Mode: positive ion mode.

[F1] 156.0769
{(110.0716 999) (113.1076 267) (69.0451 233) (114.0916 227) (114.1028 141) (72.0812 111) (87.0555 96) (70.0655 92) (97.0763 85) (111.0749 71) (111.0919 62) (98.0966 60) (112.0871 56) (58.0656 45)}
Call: Tentatively histidine, NC(Cc1c[nH]cn1)C(=O)O (C6H9N3O2, [M+H]+). RT = 7.3 min.
Structure candidates for C6H9N3O2 [M+H]+, most likely first: 0.63 histidine, NC(Cc1c[nH]cn1)C(=O)O | 0.37 not listed
Fragment ions: 58.0656 C3H8N+ (C3H2N2O2 lost) | 69.0451 C3H5N2+ (C3H5NO2 lost) | 70.0655 C4H8N+ (C2H2N2O2 lost) | 72.0812 C4H10N+ (C2N2O2 lost) | 87.0555 C3H7N2O+ (C3H3NO lost) | 97.0763 C5H9N2+ (CHNO2 lost) | 110.0716 C5H8N3+ (CH2O2 lost) | 112.0871 C5H10N3+ (CO2 lost)

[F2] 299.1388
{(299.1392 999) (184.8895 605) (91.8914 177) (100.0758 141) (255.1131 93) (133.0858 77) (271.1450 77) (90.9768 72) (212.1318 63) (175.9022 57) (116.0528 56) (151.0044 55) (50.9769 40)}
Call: Ion formula probably C17H19N2O3+. A better scan would help confirm this. RT = 7.4 min

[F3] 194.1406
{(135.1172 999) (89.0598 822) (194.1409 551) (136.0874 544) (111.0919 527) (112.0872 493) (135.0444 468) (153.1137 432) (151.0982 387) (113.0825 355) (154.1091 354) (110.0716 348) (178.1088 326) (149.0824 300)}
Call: The ion is C9H16N5+. Another ion of the same compound would help confirm this. RT = 7.4 min.
Fragment ions: 110.0716 C5H8N3+ (C4H8N2 lost) | 111.0919 C6H11N2+ (C3H5N3 lost) | 112.0872 C5H10N3+ (C4H6N2 lost) | 113.0825 C4H9N4+ (C5H7N lost) | 136.0874 C7H10N3+ (C2H6N2 lost) | 149.0824 C7H9N4+ (C2H7N lost) | 151.0982 C7H11N4+ (C2H5N lost) | 153.1137 C7H13N4+ (C2H3N lost) | 154.1091 C6H12N5+ (C3H4 lost) | 178.1088 C8H12N5+ (CH4 lost) | 194.1409 C9H16N5+ (precursor)

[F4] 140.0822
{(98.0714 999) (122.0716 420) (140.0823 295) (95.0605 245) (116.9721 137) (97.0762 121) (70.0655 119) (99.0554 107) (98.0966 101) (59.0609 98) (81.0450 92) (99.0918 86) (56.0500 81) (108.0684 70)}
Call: Likely formula C6H9N3O ([M+H]+, ion C6H10N3O+). RT = 7.4 min.
Fragment ions: 56.0500 C3H6N+ (C3H4N2O lost) | 59.0609 C2H7N2+ (C4H3NO lost) | 70.0655 C4H8N+ (C2H2N2O lost) | 81.0450 C4H5N2+ (C2H5NO lost) | 95.0605 C5H7N2+ (CH3NO lost) | 97.0762 C5H9N2+ (HNCO lost) | 98.0714 C4H8N3+ (C2H2O lost) | 99.0554 C4H7N2O+ (C2H3N lost) | 122.0716 C6H8N3+ (H2O lost) | 140.0823 C6H10N3O+ (precursor)

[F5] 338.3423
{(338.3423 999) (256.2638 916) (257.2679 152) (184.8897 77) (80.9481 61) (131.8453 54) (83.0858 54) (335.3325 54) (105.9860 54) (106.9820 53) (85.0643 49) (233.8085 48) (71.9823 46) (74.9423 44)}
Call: Ion formula probably C22H44NO+. RT = 7.4 min.
Structure candidates for C22H43NO [M+H]+, most likely first: 0.13 N-cyclohexylhexadecanamide, CCCCCCCCCCCCCCCC(=O)NC1CCCCC1 | 0.87 not listed
Fragment ions: 83.0858 C6H11+ | 85.0643 C5H9O+ | 256.2638 C16H34NO+ (C6H10 lost) | 338.3423 C22H44NO+ (precursor)

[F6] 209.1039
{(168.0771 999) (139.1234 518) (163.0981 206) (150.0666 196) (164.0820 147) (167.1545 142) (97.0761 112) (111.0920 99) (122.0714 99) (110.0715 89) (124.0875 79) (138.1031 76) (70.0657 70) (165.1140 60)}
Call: Ion formula probably C9H13N4O2+. RT = 7.5 min.
Fragment ions: 70.0657 C4H8N+ | 97.0761 C5H9N2+ | 110.0715 C5H8N3+ (C4H5NO2 lost) | 111.0920 C6H11N2+ (C3H2N2O2 lost) | 122.0714 C6H8N3+ (C3H5NO2 lost) | 124.0875 C6H10N3+ (C3H3NO2 lost) | 138.1031 C7H12N3+ (C2HNO2 lost) | 150.0666 C7H8N3O+ (C2H5NO lost) | 163.0981 C8H11N4+ (CH2O2 lost) | 164.0820 C8H10N3O+ (CH3NO lost) | 165.1140 C8H13N4+ (CO2 lost) | 168.0771 C7H10N3O2+ (C2H3N lost)

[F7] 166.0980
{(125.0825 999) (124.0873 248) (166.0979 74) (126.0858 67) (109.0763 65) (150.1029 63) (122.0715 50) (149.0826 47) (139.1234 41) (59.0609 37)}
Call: Ion formula probably C8H12N3O+. A better scan would help confirm this. RT = 7.5 min

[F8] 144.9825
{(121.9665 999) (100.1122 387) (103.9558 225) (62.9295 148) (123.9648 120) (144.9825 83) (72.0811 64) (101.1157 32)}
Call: Likely inorganic or metal-containing ion. RT = 7.5 min

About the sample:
Organism: Homo sapiens
Acquired on: Q Exactive
Material: serum
Data set: U19 T1000 Serum Untargeted Metabolomics
Tags: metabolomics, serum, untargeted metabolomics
